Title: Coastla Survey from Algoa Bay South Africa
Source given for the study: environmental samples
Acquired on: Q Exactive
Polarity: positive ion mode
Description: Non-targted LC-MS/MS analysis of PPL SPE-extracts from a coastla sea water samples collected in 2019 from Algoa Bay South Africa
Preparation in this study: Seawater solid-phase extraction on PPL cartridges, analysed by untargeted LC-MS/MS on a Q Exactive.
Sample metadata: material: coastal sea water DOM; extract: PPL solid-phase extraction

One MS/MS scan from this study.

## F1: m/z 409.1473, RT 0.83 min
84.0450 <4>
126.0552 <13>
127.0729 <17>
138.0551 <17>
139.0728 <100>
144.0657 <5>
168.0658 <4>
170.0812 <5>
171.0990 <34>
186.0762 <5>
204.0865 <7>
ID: By mass alone: 138.0551 C7H8NO2+, 126.0552 C6H8NO2+. No formula scored well. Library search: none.
